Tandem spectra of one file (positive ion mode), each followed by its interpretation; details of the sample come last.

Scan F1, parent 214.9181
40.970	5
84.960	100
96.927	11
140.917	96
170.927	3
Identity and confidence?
Reads as inorganic or metal-containing ion.

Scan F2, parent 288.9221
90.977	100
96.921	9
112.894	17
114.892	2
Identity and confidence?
Reads as inorganic or metal-containing ion.

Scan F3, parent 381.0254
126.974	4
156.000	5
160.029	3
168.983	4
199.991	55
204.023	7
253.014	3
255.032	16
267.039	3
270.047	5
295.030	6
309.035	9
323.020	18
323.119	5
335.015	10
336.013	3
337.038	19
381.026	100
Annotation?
Ion formula probably C14H10ClF4N2O4+.
Annotated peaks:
255.032 C11H9ClFN2O2+ loss of C3HF3O2
267.039 C9H7F4N2O3+ loss of C5H3ClO
295.030 C10H10ClF2N2O4+ loss of C4F2
323.020 C12H8ClF4N2O2+ loss of C2H2O2
381.026 C14H10ClF4N2O4+ precursor
Chance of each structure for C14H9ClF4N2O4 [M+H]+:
flufenpyr, Cc1c(C(F)(F)F)cnn(-c2cc(OCC(=O)O)c(Cl)cc2F)c1=O (20%)
something else (80%)

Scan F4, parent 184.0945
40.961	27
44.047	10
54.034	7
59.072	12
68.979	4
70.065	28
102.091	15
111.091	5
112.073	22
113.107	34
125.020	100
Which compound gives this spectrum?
Likely formula C7H15NO3 ([M+Na]+, ion C7H15NNaO3+). Likely class: Organonitrogen compounds. This ion alone may not settle the call.
Annotated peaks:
54.034 C3H4N+ loss of C4H11NaO3
70.065 C4H8N+ loss of C3H7NaO3
102.091 C5H12NO+ loss of C2H3NaO2
112.073 C4H11NNaO+ loss of C3H4O2
125.020 C4H6NaO3+ loss of C3H9N

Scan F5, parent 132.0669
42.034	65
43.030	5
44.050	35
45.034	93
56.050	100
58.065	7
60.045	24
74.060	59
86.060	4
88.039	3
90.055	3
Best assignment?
Fragments with one fitting formula: 74.060 C3H8NO+, 60.045 C2H6NO+, 58.065 C3H8N+, 56.050 C3H6N+. No confident formula. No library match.

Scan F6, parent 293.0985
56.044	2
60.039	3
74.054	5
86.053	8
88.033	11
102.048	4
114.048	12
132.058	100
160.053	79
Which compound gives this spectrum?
Ion formula probably C10H17N2O8+. This spectrum alone may not be enough to confirm it.

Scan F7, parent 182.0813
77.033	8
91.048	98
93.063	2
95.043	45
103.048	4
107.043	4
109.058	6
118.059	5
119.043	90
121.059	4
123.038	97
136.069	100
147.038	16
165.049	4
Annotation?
The ion is C9H12NO3+. Much of the strong signal is not assigned to this ion.

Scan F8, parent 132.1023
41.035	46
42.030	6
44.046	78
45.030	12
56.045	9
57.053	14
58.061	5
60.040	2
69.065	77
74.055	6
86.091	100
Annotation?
The ion is C6H14NO2+. Much of the strong signal is not assigned to this ion.

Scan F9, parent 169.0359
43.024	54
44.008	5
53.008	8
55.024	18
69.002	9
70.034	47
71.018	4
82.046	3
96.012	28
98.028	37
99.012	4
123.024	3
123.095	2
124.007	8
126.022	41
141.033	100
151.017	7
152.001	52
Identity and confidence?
The ion is C5H5N4O3+. Much of the strong signal is not assigned to this ion.

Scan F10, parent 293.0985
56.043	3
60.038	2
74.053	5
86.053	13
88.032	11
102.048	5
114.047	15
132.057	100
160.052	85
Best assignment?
Best structure, with high confidence: EDTA, O=C(O)CN(CCN(CC(=O)O)CC(=O)O)CC(=O)O (C10H16N2O8, [M+H]+).

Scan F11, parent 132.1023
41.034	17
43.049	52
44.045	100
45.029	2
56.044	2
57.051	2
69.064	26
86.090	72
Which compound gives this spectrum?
The ion is C6H14NO2+. Much of the strong signal is not assigned to this ion.

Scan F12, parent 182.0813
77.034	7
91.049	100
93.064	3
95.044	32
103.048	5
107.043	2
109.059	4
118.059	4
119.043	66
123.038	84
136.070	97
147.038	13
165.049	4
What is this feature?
The ion is C9H12NO3+. Much of the strong signal is not assigned to this ion.

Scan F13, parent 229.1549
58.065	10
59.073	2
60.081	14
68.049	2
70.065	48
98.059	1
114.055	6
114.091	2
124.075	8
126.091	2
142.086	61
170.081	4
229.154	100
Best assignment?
Likely Tmap, CC(C(=O)N1CCCC1C(=O)[O-])[N+](C)(C)C (C11H21N2O3, [M]+). Likely class: Carboxylic acids and derivatives.
Annotated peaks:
58.065 C3H8N+ loss of C8H13NO3
60.081 C3H10N+ protonated trimethylamine
70.065 C4H8N+ pyrrolinium (proline/pyrrolidine immonium)
114.055 C5H8NO2+ loss of C6H13NO
124.075 C7H10NO+ loss of C4H11NO2
142.086 C7H12NO2+ loss of C4H9NO
170.081 C8H12NO3+ loss of C3H9N
229.154 C11H21N2O3+ precursor
Chance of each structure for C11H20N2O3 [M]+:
Tmap, CC(C(=O)N1CCCC1C(=O)[O-])[N+](C)(C)C (70%)
something else (30%)

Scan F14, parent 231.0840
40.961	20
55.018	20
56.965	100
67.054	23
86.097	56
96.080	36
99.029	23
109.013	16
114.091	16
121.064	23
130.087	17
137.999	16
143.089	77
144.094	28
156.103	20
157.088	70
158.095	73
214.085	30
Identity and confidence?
Fragments with one fitting formula: 96.080 C6H10N+, 55.018 C3H3O+. No confident formula. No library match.

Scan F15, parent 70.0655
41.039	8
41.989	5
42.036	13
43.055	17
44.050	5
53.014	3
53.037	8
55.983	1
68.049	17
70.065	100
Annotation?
Likely formula C4H7N ([M+H]+, ion C4H8N+).

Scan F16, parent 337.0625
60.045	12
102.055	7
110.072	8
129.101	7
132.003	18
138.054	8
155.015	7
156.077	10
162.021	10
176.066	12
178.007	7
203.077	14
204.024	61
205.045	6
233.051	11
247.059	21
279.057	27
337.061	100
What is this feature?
No confident formula. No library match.

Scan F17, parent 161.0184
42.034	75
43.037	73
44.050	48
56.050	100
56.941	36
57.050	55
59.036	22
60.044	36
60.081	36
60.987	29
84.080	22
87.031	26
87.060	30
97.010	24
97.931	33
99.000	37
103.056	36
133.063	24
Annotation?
No confident formula. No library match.

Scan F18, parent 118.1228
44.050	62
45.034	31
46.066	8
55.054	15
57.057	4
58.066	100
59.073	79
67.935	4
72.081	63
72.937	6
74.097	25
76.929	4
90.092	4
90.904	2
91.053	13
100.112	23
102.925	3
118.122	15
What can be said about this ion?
Likely N,N-Diethylethanolamine, CCN(CC)CCO (C6H15NO, [M+H]+). Likely class: Organonitrogen compounds.
Annotated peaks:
44.050 C2H6N+ loss of C4H10O
45.034 C2H5O+ loss of C4H11N
55.054 C4H7+ loss of C2H9NO
58.066 C3H8N+ loss of C3H8O
72.081 C4H10N+ loss of C2H6O
74.097 C4H12N+ loss of C2H4O
90.092 C4H12NO+ loss of C2H4
100.112 C6H14N+ loss of H2O
118.122 C6H16NO+ precursor
Chance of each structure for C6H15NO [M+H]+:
N,N-Diethylethanolamine, CCN(CC)CCO (79%)
something else (21%)

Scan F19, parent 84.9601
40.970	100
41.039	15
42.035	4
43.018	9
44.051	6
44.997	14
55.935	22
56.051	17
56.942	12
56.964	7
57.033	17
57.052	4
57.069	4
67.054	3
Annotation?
Reads as inorganic or metal-containing ion. This scan alone may not settle the call.

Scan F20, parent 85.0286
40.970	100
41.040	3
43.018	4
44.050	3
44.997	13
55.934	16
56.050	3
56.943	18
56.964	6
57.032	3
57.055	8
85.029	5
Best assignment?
Ion formula probably C4H5O2+. This spectrum alone may not be enough to confirm it. Much of the strong signal is not assigned to this ion.

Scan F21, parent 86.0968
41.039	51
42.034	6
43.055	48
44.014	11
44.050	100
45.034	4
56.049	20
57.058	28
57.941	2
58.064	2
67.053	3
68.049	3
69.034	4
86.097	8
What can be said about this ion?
Likely formula C5H11N ([M+H]+, ion C5H12N+).
Annotated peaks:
41.039 C3H5+ loss of C2H7N
42.034 C2H4N+ loss of C3H8
43.055 C3H7+ loss of C2H5N
44.050 C2H6N+ loss of C3H6
56.049 C3H6N+ loss of C2H6
86.097 C5H12N+ precursor
Chance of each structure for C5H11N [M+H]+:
1-propylaziridine, CCCN1CC1 (5%)
3-methylbutan-1-imine, CC(C)CC=N (5%)
pentan-2-imine, CCCC(C)=N (4%)
something else (86%)

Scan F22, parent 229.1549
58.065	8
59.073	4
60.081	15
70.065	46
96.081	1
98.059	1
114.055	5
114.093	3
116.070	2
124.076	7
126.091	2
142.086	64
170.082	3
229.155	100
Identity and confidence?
Likely Tmap, CC(C(=O)N1CCCC1C(=O)[O-])[N+](C)(C)C (C11H21N2O3, [M]+).
Annotated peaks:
58.065 C3H8N+ loss of C8H13NO3
60.081 C3H10N+ protonated trimethylamine
70.065 C4H8N+ pyrrolinium (proline/pyrrolidine immonium)
114.055 C5H8NO2+ loss of C6H13NO
124.076 C7H10NO+ loss of C4H11NO2
142.086 C7H12NO2+ loss of C4H9NO
170.082 C8H12NO3+ loss of C3H9N
229.155 C11H21N2O3+ precursor
Chance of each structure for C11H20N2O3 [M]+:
Tmap, CC(C(=O)N1CCCC1C(=O)[O-])[N+](C)(C)C (70%)
something else (30%)

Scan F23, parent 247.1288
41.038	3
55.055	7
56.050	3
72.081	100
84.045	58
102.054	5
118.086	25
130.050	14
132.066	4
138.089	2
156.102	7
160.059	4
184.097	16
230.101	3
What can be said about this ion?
Likely gamma-glutamylvaline, CC(C)C(NC(=O)CCC(N)C(=O)O)C(=O)O (C10H18N2O5, [M+H]+). Likely class: Carboxylic acids and derivatives.
Annotated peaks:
55.055 C4H7+ loss of C6H12N2O5
72.081 C4H10N+ valine immonium
84.045 C4H6NO+ loss of C6H13NO4
102.054 C4H8NO2+ (piece *CCC(N)C(=O)O)
118.086 C5H12NO2+ (piece *NC(C(=O)O)C(C)C)
130.050 C5H8NO3+ (piece *C(=O)CCC(N)C(=O)O)
132.066 C5H10NO3+ (piece *C(=O)CCC(N)C(=O)O)
156.102 C8H14NO2+ loss of C2H5NO3
184.097 C9H14NO3+ loss of CH5NO2
Chance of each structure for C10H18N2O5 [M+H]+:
gamma-glutamylvaline, CC(C)C(NC(=O)CCC(N)C(=O)O)C(=O)O (71%)
2-amino-5-[[(1S)-1-carboxybutyl]amino]-5-oxopentanoic acid, CCCC(NC(=O)CCC(N)C(=O)O)C(=O)O (4%)
something else (25%)

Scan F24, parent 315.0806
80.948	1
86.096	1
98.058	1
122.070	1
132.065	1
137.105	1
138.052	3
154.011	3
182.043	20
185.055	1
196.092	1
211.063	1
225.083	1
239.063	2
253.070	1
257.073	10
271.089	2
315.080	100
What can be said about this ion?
Likely EDTA, O=C(O)CN(CCN(CC(=O)O)CC(=O)O)CC(=O)O (C10H16N2O8, [M+Na]+). Likely class: Carboxylic acids and derivatives.
Annotated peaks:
86.096 C5H12N+
98.058 C3H9NNaO+
132.065 C5H10NO3+ loss of C5H6NNaO5
137.105 C6H14N2Na+ loss of C4H2O8
138.052 C5H9NNaO2+ loss of C5H7NO6
154.011 C4H5NNaO4+ loss of C6H11NO4
182.043 C6H9NNaO4+ loss of C4H7NO4
185.055 C7H9N2O4+ loss of C3H7NaO4
239.063 C8H12N2NaO5+ loss of C2H4O3
271.089 C9H16N2NaO6+ loss of CO2
315.080 C10H16N2NaO8+ precursor
Chance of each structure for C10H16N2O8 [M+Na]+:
EDTA, O=C(O)CN(CCN(CC(=O)O)CC(=O)O)CC(=O)O (88%)
something else (12%)

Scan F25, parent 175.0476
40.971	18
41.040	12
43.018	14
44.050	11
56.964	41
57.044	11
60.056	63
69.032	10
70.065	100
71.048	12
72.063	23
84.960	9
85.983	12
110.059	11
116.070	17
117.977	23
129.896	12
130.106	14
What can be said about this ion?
Fragments with one fitting formula: 44.050 C2H6N+. No confident formula. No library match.

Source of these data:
Species: Homo sapiens
Instrument: 6545 Q-TOF LC/MS
Sample: dose: 50 uL injection
Project: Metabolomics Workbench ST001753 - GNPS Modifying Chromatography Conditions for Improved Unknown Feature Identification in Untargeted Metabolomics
